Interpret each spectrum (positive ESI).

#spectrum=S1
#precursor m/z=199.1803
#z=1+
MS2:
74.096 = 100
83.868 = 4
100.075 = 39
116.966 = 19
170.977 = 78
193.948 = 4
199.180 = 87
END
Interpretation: C11H23N2O+; most likely C11H22N2O as [M+H]+. No structure assigned. Class: Organic carbonic acids and derivatives. Estimated probability 0.87. Retention 230 s.
Peak formulas, by exact mass: 74.096 = C4H12N+; 100.075 = C5H10NO+ (loss of C6H13N); 199.180 = precursor
Ranked candidates for C11H22N2O [M+H]+: 3-cyclohexyl-1,1-diethylurea, CCN(CC)C(=O)NC1CCCCC1 36%; not listed 64%

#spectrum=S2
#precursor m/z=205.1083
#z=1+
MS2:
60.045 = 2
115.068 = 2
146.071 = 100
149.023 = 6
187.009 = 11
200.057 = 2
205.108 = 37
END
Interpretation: Tentative composition C10H13N4O+. Estimated probability 0.66. Retention 232 s.
Peak formulas, by exact mass: 146.071 = C8H8N3+ (loss of C2H5NO); 205.108 = precursor

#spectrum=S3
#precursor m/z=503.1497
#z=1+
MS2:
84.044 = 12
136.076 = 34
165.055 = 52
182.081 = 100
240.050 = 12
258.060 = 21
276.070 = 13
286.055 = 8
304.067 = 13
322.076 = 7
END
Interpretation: Tentative composition C20H27N2O13+. Estimated probability 0.58. Retention 248 s.
Peak formulas, by exact mass: 84.044 = C4H6NO+; 136.076 = C8H10NO+; 165.055 = C9H9O3+; 182.081 = C9H12NO3+; 240.050 = C10H10NO6+; 258.060 = C10H12NO7+; 276.070 = C10H14NO8+; 286.055 = C11H12NO8+; 304.067 = C11H14NO9+; 322.076 = C11H16NO10+
Ranked candidates for C20H26N2O13 [M+H]+: O=C(O)CCC(NC(=O)C(O)C(O)C(O)C(O)C(=O)O)C(=O)NC(Cc1ccc(O)cc1)C(=O)O (in silico) 13%; not listed 87%

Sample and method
Source: Homo sapiens
Preparation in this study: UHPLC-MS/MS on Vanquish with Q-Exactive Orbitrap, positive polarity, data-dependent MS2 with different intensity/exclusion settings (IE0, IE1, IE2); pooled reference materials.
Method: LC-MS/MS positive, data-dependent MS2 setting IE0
Material: cord serum
Dataset: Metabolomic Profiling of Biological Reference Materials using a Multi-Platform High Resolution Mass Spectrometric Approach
